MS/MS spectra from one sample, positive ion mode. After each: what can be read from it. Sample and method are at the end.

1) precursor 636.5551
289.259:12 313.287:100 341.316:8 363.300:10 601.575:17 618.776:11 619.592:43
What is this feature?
Composition C39H74NO5+; not identified further. This scan alone may not settle the call. RT 1393 s.

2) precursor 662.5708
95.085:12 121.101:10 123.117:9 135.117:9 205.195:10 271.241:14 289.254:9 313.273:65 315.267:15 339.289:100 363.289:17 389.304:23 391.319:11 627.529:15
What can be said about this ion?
Best ion formula, uncertain: C41H76NO5+. RT 1393 s.
Peak formulas, by exact mass: 95.085: C7H11+ | 121.101: C9H13+ | 123.117: C9H15+ | 135.117: C10H15+ | 205.195: C15H25+ | 271.241: C20H31+ | 289.254: C20H33O+ | 313.273: C19H37O3+ | 315.267: C22H35O+ | 339.289: C21H39O3+ | 363.289: C23H39O3+ | 389.304: C25H41O3+

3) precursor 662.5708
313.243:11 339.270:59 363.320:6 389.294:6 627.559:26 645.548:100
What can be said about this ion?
Best ion formula, uncertain: C41H76NO5+. RT 1393 s.

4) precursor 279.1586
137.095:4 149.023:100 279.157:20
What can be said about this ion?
[M+H]+ of C16H22O4; a weak lead is Dibutyl phthalate, CCCCOC(=O)c1ccccc1C(=O)OCCCC or something close to it. Likely class: Benzene and substituted derivatives. RT 1394 s.
Chance of each structure for C16H22O4 [M+H]+: Dibutyl phthalate, CCCCOC(=O)c1ccccc1C(=O)OCCCC (0.51) | Diisobutyl phthalate, CC(C)COC(=O)c1ccccc1C(=O)OCC(C)C (0.07) | MEHP, CCCCC(CC)COC(=O)c1ccccc1C(=O)O (0.05) | none of these (0.37)
Peak formulas, by exact mass: 149.023: C8H5O3+ | 279.157: C16H23O4+ (precursor)

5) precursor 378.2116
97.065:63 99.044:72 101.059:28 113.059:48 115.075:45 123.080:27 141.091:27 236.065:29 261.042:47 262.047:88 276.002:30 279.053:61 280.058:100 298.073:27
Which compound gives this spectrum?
By mass alone: 141.091 C8H13O2+, 113.059 C6H9O2+, 99.044 C5H7O2+, 97.065 C6H9O+. Formula: undetermined. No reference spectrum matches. RT 1396 s.

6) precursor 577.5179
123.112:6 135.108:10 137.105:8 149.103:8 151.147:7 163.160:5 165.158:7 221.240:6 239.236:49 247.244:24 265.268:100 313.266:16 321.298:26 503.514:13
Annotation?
Composition C37H69O4+; not identified further. This scan alone may not settle the call. RT 1402 s.

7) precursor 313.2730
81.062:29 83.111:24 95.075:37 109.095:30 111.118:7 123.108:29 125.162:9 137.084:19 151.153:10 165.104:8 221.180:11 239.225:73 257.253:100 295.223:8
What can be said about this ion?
Best ion formula, uncertain: C19H37O3+. This scan alone may not settle the call. Some main peaks are unassigned, so the spectrum may be mixed. RT 1402 s.

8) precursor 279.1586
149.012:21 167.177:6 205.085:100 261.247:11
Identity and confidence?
Composition C16H23O4+; not identified further. This scan alone may not settle the call. RT 1404 s.

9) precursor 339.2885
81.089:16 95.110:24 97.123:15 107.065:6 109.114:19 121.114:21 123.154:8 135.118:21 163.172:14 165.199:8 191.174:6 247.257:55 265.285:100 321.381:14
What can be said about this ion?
Composition C21H39O3+; not identified further. This scan alone may not settle the call. Some main peaks are unassigned, so the spectrum may be mixed. RT 1406 s.

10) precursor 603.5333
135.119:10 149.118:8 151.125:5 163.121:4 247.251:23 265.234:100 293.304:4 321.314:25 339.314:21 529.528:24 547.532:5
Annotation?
Best ion formula, uncertain: C39H71O4+. Some main peaks are unassigned, so the spectrum may be mixed. RT 1407 s.

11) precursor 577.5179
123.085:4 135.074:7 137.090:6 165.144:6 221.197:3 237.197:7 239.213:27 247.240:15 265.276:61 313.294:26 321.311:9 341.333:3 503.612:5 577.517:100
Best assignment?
Composition C37H69O4+; not identified further. This scan alone may not settle the call. RT 1411 s.

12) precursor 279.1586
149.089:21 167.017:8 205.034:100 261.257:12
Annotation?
Composition C16H23O4+; not identified further. This scan alone may not settle the call. Some main peaks are unassigned, so the spectrum may be mixed. RT 1414 s.

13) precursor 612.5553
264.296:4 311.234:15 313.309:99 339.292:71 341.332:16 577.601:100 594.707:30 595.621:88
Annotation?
Best ion formula, uncertain: C37H74NO5+. RT 1414 s.

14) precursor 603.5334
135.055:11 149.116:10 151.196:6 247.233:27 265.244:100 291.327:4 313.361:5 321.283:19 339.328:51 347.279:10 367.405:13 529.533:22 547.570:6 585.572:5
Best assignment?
Best ion formula, uncertain: C39H71O4+. This scan alone may not settle the call. RT 1416 s.

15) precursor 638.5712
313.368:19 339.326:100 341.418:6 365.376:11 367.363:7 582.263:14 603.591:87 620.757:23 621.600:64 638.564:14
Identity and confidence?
Composition C39H76NO5+; not identified further. This scan alone may not settle the call. Some main peaks are unassigned, so the spectrum may be mixed. RT 1418 s.

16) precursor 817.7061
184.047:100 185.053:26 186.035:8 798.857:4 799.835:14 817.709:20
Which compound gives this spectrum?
Best ion formula, uncertain: C47H96N2O6P+. The selected precursor is its M+2 isotope peak. RT 1423 s.

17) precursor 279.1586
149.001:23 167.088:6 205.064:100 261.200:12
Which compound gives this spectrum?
Composition C16H23O4+; not identified further. This scan alone may not settle the call. Some main peaks are unassigned, so the spectrum may be mixed. RT 1425 s.

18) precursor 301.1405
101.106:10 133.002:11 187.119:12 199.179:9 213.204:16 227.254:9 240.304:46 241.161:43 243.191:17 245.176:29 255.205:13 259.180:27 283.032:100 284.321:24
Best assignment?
Best ion formula, uncertain: C16H22NaO4+. This scan alone may not settle the call. Some main peaks are unassigned, so the spectrum may be mixed. RT 1425 s.

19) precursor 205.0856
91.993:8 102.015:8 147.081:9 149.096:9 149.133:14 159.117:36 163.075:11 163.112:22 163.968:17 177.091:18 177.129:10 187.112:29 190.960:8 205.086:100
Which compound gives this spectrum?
Losses from the precursor: CO to 177.091, C2H2O to 163.075. By mass alone: 149.096 C10H13O+. Formula: undetermined. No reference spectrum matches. RT 1426 s.

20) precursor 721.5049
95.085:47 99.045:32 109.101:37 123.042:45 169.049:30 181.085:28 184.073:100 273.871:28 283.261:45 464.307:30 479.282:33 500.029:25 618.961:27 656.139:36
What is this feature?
By mass alone: 109.101 C8H13+, 95.085 C7H11+. Formula: undetermined. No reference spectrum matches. RT 1433 s.

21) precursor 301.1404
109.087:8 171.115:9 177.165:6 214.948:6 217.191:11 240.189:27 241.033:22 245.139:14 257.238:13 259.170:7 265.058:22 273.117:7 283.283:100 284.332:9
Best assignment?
Best ion formula, uncertain: C16H22NaO4+. This scan alone may not settle the call. Some main peaks are unassigned, so the spectrum may be mixed. RT 1436 s.

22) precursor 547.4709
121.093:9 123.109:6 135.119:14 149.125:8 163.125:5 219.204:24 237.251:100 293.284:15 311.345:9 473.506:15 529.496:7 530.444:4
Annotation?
Best ion formula, uncertain: C35H63O4+. This scan alone may not settle the call. Some main peaks are unassigned, so the spectrum may be mixed. RT 1441 s.

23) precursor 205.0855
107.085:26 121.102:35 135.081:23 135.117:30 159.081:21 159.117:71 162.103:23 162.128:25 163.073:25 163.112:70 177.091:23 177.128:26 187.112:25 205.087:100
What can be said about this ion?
Composition C12H13O3+; not identified further. This scan alone may not settle the call. RT 1442 s.

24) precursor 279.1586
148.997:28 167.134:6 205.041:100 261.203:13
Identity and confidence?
Composition C16H23O4+; not identified further. This scan alone may not settle the call. Some main peaks are unassigned, so the spectrum may be mixed. RT 1445 s.

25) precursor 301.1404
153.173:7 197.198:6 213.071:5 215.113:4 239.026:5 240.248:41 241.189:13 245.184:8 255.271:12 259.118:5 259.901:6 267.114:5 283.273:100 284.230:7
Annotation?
Best ion formula, uncertain: C16H22NaO4+. This scan alone may not settle the call. Some main peaks are unassigned, so the spectrum may be mixed. RT 1446 s.

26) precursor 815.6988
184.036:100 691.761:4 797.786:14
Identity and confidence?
Best ion formula, uncertain: C47H96N2O6P+. RT 1448 s.
Peak formulas, by exact mass: 184.036: C4H11NO5P+

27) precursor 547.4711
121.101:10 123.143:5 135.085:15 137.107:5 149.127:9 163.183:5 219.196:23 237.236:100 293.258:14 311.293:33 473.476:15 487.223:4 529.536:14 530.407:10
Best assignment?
Best ion formula, uncertain: C35H63O4+. RT 1454 s.

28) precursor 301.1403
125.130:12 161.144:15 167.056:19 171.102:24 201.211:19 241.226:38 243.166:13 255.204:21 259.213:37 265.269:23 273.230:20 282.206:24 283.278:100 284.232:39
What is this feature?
Composition C16H22NaO4+; not identified further. Another ion of the same compound would help confirm this. Some main peaks are unassigned, so the spectrum may be mixed. RT 1456 s.

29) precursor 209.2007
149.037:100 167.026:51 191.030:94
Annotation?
Composition C13H25N2+; not identified further. This scan alone may not settle the call. Some main peaks are unassigned, so the spectrum may be mixed. RT 1457 s.

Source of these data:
Sample origin: Homo sapiens
Acquired on: LTQ Orbitrap Velos
Preparation in this study: Lipids extracted from cell monolayers by chloroform/methanol (MPLEx); lipid phase analysed by LC-MS/MS on an LTQ Orbitrap Velos, positive mode.
Sample metadata: time: 8 h; extract: chloroform/methanol lipid phase (MPLEx); material: hepatocarcinoma cell line cells; method: lipidomics LC-MS/MS positive mode, LTQ Orbitrap Velos; treatment: Ebola virus infection
Project: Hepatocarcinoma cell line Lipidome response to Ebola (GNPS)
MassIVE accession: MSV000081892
